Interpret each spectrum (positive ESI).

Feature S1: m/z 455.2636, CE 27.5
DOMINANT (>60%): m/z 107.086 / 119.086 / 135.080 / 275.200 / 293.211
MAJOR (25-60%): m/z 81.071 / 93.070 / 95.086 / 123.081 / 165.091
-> Likely formula C24H38O8 ([M+H]+, ion C24H39O8+). (p = 0.74).
Fragment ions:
- 81.071 = C6H9+
- 93.070 = C7H9+
- 95.086 = C7H11+
- 107.086 = C8H11+
- 119.086 = C9H11+
- 123.081 = C8H11O+
- 135.080 = C9H11O+
- 165.091 = C10H13O2+
- 275.200 = C18H27O2+
- 293.211 = C18H29O3+

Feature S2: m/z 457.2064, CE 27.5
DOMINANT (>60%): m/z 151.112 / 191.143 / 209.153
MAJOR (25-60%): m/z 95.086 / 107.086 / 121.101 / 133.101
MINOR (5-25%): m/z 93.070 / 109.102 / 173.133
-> Likely formula C22H32O10 ([M+H]+, ion C22H33O10+). (p = 0.89).
Possible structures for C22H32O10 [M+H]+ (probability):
- 0.14 CC1=CC(=O)CC(C)(C)C1C=CC(C)OC1OC(COC(=O)CC(=O)O)C(O)C(O)C1O (in silico)
- 0.86 other
Fragment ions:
- 93.070 = C7H9+
- 95.086 = C7H11+
- 107.086 = C8H11+
- 109.102 = C8H13+
- 121.101 = C9H13+
- 133.101 = C10H13+
- 151.112 = C10H15O+
- 173.133 = C13H17+
- 191.143 = C13H19O+
- 209.153 = C13H21O2+

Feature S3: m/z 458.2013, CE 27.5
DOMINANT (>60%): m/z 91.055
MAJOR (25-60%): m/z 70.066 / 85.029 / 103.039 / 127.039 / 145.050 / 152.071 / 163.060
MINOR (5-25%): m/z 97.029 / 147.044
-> Best ion formula, uncertain: C21H32NO10+. (p = 0.80).
Fragment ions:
- 85.029 = C4H5O2+
- 91.055 = C7H7+
- 97.029 = C5H5O2+
- 103.039 = C4H7O3+
- 127.039 = C6H7O3+
- 145.050 = C6H9O4+
- 147.044 = C9H7O2+
- 152.071 = C8H10NO2+
- 163.060 = C6H11O5+

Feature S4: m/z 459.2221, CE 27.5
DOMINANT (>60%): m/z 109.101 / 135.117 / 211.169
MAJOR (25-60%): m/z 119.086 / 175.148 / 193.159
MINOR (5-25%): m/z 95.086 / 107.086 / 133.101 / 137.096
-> [M+H]+ of C22H34O10; a weak lead is CC1=CC(=O)CC(C)(C)C1CCC(C)OC1OC(COC(=O)CC(=O)O)C(O)C(O)C1O or something close to it. Class: Fatty Acyls. (p = 0.69).
Possible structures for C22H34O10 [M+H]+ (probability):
- 0.69 CC1=CC(=O)CC(C)(C)C1CCC(C)OC1OC(COC(=O)CC(=O)O)C(O)C(O)C1O
- 0.31 other
Fragment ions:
- 95.086 = C7H11+
- 107.086 = C8H11+
- 109.101 = C8H13+
- 119.086 = C9H11+
- 133.101 = C10H13+
- 135.117 = C10H15+
- 137.096 = C9H13O+
- 175.148 = C13H19+
- 193.159 = C13H21O+
- 211.169 = C13H23O2+

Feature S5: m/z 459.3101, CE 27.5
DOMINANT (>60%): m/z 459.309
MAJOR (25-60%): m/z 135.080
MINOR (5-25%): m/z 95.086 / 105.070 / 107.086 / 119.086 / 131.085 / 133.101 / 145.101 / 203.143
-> Best ion formula, uncertain: C28H43O5+. (p = 0.57).
Fragment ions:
- 95.086 = C7H11+
- 105.070 = C8H9+
- 107.086 = C8H11+
- 119.086 = C9H11+
- 131.085 = C10H11+
- 133.101 = C10H13+
- 135.080 = C9H11O+
- 145.101 = C11H13+
- 203.143 = C14H19O+
- 459.309 = C28H43O5+ precursor

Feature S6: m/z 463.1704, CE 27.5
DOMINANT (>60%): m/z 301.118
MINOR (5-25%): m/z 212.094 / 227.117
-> Losses from the precursor: C6H10O5 to 301.118. Candidate ion formulas, none certain: C22H27N2O9+ 0.73. If right, neutral C22H26N2O9, [M+H]+. Assuming C22H27N2O9+: peaks explained: 301.118 C16H17N2O4+, 227.117 C14H15N2O+.

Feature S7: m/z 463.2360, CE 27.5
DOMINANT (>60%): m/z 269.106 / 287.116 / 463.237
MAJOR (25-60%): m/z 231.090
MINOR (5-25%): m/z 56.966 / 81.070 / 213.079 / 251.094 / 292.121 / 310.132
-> By mass alone: 81.070 C6H9+.

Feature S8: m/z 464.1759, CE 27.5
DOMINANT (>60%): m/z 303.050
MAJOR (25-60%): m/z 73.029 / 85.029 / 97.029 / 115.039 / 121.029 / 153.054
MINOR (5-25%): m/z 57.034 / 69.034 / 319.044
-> Composition C19H30NO12+; not identified further. Class: Organooxygen compounds. (p = 1.00).
Fragment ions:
- 57.034 = C3H5O+
- 69.034 = C4H5O+
- 73.029 = C3H5O2+
- 85.029 = C4H5O2+
- 97.029 = C5H5O2+
- 115.039 = C5H7O3+
- 121.029 = C7H5O2+
- 153.054 = C8H9O3+

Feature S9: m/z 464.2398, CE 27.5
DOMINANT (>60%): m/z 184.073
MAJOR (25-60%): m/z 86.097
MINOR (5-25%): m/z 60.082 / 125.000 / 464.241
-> Candidate ion formulas, none certain: C21H39NO8P+ 0.79. If right, neutral C21H38NO8P, [M+H]+. Assuming C21H39NO8P+: peaks explained: 184.073 C5H15NO4P+, 125.000 C2H6O4P+, 86.097 C5H12N+, 60.082 C3H10N+.

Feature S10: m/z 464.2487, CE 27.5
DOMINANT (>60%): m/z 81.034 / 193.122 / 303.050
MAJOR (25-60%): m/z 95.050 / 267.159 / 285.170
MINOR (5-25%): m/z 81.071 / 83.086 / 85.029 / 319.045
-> Likely formula C21H34O10 ([M+NH4]+, ion C21H38NO10+). (p = 0.96).
Fragment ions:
- 81.034 = C5H5O+
- 81.071 = C6H9+
- 83.086 = C6H11+
- 85.029 = C4H5O2+
- 95.050 = C6H7O+
- 193.122 = C12H17O2+
- 267.159 = C15H23O4+
- 285.170 = C15H25O5+

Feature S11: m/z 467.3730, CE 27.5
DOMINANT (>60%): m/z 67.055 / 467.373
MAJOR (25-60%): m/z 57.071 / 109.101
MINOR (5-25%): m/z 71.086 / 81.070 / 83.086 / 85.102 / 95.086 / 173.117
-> Best ion formula, uncertain: C28H51O5+. (p = 0.81).
Fragment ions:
- 57.071 = C4H9+
- 67.055 = C5H7+
- 71.086 = C5H11+
- 81.070 = C6H9+
- 83.086 = C6H11+
- 85.102 = C6H13+
- 95.086 = C7H11+
- 109.101 = C8H13+
- 173.117 = C9H17O3+
- 467.373 = C28H51O5+ precursor

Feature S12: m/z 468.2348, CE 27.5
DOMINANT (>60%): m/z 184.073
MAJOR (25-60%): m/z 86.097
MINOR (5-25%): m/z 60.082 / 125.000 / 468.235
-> A weak lead: LPC 12:2;O2, C20H38NO9P, [M+H]+. (p = 0.76).
Fragment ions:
- 60.082 = C3H10N+
- 86.097 = C5H12N+
- 125.000 = C2H6O4P+
- 184.073 = C5H15NO4P+
- 468.235 = C20H39NO9P+ precursor

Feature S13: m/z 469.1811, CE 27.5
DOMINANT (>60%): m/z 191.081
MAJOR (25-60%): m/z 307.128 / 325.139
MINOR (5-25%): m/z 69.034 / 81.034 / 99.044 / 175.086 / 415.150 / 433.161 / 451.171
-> Best ion formula, uncertain: C21H29N2O10+. (p = 0.85).
Fragment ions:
- 69.034 = C4H5O+
- 81.034 = C5H5O+
- 99.044 = C5H7O2+
- 175.086 = C10H11N2O+
- 191.081 = C10H11N2O2+
- 307.128 = C15H19N2O5+
- 325.139 = C15H21N2O6+
- 415.150 = C21H23N2O7+
- 433.161 = C21H25N2O8+
- 451.171 = C21H27N2O9+

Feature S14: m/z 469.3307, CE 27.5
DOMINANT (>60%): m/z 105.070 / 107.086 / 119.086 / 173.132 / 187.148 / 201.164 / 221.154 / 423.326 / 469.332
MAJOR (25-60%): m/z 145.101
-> Losses from the precursor: CH2O2 to 423.326. By mass alone: 173.132 C13H17+, 145.101 C11H13+, 119.086 C9H11+, 107.086 C8H11+, 105.070 C8H9+.

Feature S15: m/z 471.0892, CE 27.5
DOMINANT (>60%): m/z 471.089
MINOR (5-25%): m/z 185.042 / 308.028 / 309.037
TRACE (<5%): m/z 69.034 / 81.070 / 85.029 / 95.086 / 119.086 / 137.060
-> Likely Kaempferol-3-O-glucoside, O=c1c(OC2OC(CO)C(O)C(O)C2O)c(-c2ccc(O)cc2)oc2cc(O)cc(O)c12 or a close isomer (C21H20O11, [M+Na]+). Class: Flavonoids. (p = 0.78).
Possible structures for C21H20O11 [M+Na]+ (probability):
- 0.78 Kaempferol-3-O-glucoside, O=c1c(OC2OC(CO)C(O)C(O)C2O)c(-c2ccc(O)cc2)oc2cc(O)cc(O)c12
- 0.04 kaempferol 3-O-glucofuranoside, O=c1c(OC2OC(C(O)CO)C(O)C2O)c(-c2ccc(O)cc2)oc2cc(O)cc(O)c12
- 0.18 other
Fragment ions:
- 69.034 = C4H5O+
- 81.070 = C6H9+
- 85.029 = C4H5O2+
- 95.086 = C7H11+
- 119.086 = C9H11+
- 137.060 = C8H9O2+
- 185.042 = C6H10NaO5+
- 308.028 = C15H9NaO6+•
- 309.037 = C15H10NaO6+
- 471.089 = C21H20NaO11+ precursor

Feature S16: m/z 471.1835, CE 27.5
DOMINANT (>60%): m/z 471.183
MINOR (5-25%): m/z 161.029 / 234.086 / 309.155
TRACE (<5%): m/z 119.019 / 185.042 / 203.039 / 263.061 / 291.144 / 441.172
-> Best ion formula, uncertain: C20H32NaO11+. The call may need more than this one scan. (p = 0.63).
Possible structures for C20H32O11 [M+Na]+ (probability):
- 0.10 COc1cc(OC(CO)COC2OC(CO)C(O)C(O)C2O)c(OC)cc1CCCO
- 0.06 COc1cc(CCCO)cc(OC)c1OC(CO)COC1OC(CO)C(O)C(O)C1O (in silico)
- 0.84 other
Fragment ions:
- 185.042 = C6H10NaO5+
- 203.039 = C4H11O9+
- 234.086 = C11H15NaO4+•
- 263.061 = C6H15O11+
- 291.144 = C13H23O7+
- 309.155 = C13H25O8+
- 441.172 = C19H30NaO10+
- 471.183 = C20H32NaO11+ precursor

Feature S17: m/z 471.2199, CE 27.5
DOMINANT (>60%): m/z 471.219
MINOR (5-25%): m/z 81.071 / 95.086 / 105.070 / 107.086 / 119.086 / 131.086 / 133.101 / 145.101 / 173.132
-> By mass alone: 173.132 C13H17+, 145.101 C11H13+, 133.101 C10H13+, 131.086 C10H11+, 119.086 C9H11+, 107.086 C8H11+, 105.070 C8H9+, 95.086 C7H11+. Candidate ion formulas, none certain: C27H35O5S+ 0.40; C21H36NaO10+ 0.31. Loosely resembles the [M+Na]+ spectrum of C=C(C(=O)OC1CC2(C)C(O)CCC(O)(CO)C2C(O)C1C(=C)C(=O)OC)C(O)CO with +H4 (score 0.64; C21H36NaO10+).

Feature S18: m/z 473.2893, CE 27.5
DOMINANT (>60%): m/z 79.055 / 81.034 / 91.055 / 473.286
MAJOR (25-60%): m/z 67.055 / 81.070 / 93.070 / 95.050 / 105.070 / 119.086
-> Candidate ion formulas, none certain: C28H41O6+ 0.82. Assuming C28H41O6+: fragments: 119.086 C9H11+, 105.070 C8H9+, 95.050 C6H7O+, 93.070 C7H9+, 91.055 C7H7+, 81.070 C6H9+, 81.034 C5H5O+, 79.055 C6H7+, 67.055 C5H7+.

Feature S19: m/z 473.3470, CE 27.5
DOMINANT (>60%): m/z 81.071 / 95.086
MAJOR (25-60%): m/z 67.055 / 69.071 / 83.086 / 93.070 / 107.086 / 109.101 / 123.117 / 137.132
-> By mass alone: 137.132 C10H17+, 123.117 C9H15+, 109.101 C8H13+, 107.086 C8H11+, 95.086 C7H11+, 93.070 C7H9+.

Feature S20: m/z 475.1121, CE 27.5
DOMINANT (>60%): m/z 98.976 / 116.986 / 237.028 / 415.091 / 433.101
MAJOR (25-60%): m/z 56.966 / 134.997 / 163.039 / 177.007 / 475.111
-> Probably not a sample metabolite as such: calcium adduct ion, CaC18H27O12+. (p = 0.82).

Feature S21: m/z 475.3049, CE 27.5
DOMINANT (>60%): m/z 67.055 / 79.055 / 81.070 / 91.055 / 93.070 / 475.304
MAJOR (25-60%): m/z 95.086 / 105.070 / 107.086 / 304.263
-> Best ion formula, uncertain: C28H43O6+. (p = 0.59).
Fragment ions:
- 67.055 = C5H7+
- 79.055 = C6H7+
- 81.070 = C6H9+
- 91.055 = C7H7+
- 93.070 = C7H9+
- 95.086 = C7H11+
- 105.070 = C8H9+
- 107.086 = C8H11+
- 475.304 = C28H43O6+ precursor

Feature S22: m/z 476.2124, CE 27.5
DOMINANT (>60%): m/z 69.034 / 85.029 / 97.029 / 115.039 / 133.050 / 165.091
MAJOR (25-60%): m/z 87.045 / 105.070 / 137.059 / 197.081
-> Likely formula C21H30O11 ([M+NH4]+, ion C21H34NO11+). Class: Organooxygen compounds. (p = 0.90).
Possible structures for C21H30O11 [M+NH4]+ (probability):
- 0.50 2-Methoxy-4-allylphenyl 6-O-apio-furanosyl-glucopyranoside, C=CCc1ccc(OC2OC(COC3OCC(O)(CO)C3O)C(O)C(O)C2O)c(OC)c1
- 0.04 Gein, C=CCc1ccc(OC2OC(COC3OCC(O)C(O)C3O)C(O)C(O)C2O)c(OC)c1
- 0.46 other
Fragment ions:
- 69.034 = C4H5O+
- 85.029 = C4H5O2+
- 87.045 = C4H7O2+
- 97.029 = C5H5O2+
- 105.070 = C8H9+
- 115.039 = C5H7O3+
- 133.050 = C5H9O4+
- 137.059 = C8H9O2+
- 165.091 = C10H13O2+
- 197.081 = C10H13O4+

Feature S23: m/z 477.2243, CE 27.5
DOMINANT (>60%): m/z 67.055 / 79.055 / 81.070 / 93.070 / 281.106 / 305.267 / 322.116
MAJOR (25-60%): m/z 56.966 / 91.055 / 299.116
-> By mass alone: 93.070 C7H9+, 91.055 C7H7+, 81.070 C6H9+. Possible markers: 91.055 (benzyl or tropylium).

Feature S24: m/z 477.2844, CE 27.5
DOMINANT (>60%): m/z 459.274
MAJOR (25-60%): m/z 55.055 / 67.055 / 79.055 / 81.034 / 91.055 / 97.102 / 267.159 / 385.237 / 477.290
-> Losses from the precursor: H2O to 459.274. By mass alone: 97.102 C7H13+, 91.055 C7H7+, 81.034 C5H5O+. Possible markers: 91.055 (benzyl or tropylium).

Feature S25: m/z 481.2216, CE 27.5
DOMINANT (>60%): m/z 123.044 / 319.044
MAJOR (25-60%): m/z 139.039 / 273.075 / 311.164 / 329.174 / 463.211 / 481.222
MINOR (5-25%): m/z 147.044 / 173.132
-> Composition C28H33O7+; not identified further. (p = 0.99).
Fragment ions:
- 123.044 = C7H7O2+
- 139.039 = C7H7O3+
- 147.044 = C9H7O2+
- 173.132 = C13H17+
- 273.075 = C15H13O5+
- 311.164 = C20H23O3+
- 329.174 = C20H25O4+
- 463.211 = C28H31O6+
- 481.222 = C28H33O7+ precursor

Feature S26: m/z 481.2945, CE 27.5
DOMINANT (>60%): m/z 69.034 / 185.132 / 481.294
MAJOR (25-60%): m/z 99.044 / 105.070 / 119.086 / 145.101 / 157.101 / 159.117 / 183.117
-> By mass alone: 159.117 C12H15+, 157.101 C12H13+, 145.101 C11H13+, 119.086 C9H11+, 105.070 C8H9+, 99.044 C5H7O2+.

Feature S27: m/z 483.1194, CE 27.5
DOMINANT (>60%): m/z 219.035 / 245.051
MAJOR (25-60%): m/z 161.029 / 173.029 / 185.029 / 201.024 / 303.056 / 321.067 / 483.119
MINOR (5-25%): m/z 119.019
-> Losses from the precursor: C6H10O5 to 321.067, C6H12O6 to 303.056.

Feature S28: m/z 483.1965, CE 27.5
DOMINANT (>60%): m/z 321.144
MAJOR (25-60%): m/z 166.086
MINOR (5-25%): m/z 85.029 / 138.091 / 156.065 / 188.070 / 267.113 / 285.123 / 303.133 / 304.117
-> Likely formula C22H30N2O10 ([M+H]+, ion C22H31N2O10+). (p = 0.81).
Fragment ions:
- 85.029 = C4H5O2+
- 138.091 = C8H12NO+
- 156.065 = C7H10NO3+
- 166.086 = C9H12NO2+
- 188.070 = C11H10NO2+
- 285.123 = C16H17N2O3+
- 303.133 = C16H19N2O4+
- 304.117 = C16H18NO5+
- 321.144 = C16H21N2O5+

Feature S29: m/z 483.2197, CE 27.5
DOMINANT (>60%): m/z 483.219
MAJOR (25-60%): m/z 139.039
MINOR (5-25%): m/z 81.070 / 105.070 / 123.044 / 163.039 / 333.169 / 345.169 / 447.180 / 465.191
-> By mass alone: 139.039 C7H7O3+, 123.044 C7H7O2+, 105.070 C8H9+, 81.070 C6H9+.

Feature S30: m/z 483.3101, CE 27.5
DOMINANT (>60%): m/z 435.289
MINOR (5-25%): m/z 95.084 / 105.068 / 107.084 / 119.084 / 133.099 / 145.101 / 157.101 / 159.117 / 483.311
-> Best ion formula, uncertain: C30H43O5+. The call may need more than this one scan. (p = 0.54).
Fragment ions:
- 145.101 = C11H13+
- 157.101 = C12H13+
- 159.117 = C12H15+
- 435.289 = C29H39O3+
- 483.311 = C30H43O5+ precursor

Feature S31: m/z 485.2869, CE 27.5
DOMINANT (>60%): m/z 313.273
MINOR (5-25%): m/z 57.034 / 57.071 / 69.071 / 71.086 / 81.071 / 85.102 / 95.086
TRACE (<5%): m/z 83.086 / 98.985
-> A weak lead: LPG 16:0, C22H45O9P, [M+H]+. (p = 0.67).
Fragment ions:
- 57.034 = C3H5O+
- 57.071 = C4H9+
- 69.071 = C5H9+
- 71.086 = C5H11+
- 81.071 = C6H9+
- 83.086 = C6H11+
- 85.102 = C6H13+
- 95.086 = C7H11+
- 98.985 = H4O4P+
- 313.273 = C19H37O3+

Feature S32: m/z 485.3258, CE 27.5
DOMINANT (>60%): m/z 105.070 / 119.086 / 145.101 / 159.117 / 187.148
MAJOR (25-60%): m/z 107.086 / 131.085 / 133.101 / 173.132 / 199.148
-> By mass alone: 173.132 C13H17+, 159.117 C12H15+, 145.101 C11H13+, 133.101 C10H13+, 131.085 C10H11+, 119.086 C9H11+, 107.086 C8H11+, 105.070 C8H9+.

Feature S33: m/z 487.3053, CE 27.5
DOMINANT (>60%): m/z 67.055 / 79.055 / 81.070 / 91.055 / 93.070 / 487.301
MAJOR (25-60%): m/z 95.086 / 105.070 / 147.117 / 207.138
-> By mass alone: 147.117 C11H15+, 105.070 C8H9+, 95.086 C7H11+, 93.070 C7H9+, 91.055 C7H7+, 81.070 C6H9+, 79.055 C6H7+. Possible markers: 91.055 (benzyl or tropylium).

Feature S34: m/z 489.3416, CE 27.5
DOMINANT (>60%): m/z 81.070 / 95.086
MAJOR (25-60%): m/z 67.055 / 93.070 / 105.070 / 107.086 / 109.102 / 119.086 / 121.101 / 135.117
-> Likely formula C26H48O8 ([M+H]+, ion C26H49O8+). (p = 0.74).
Fragment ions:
- 67.055 = C5H7+
- 81.070 = C6H9+
- 93.070 = C7H9+
- 95.086 = C7H11+
- 105.070 = C8H9+
- 107.086 = C8H11+
- 109.102 = C8H13+
- 119.086 = C9H11+
- 121.101 = C9H13+
- 135.117 = C10H15+
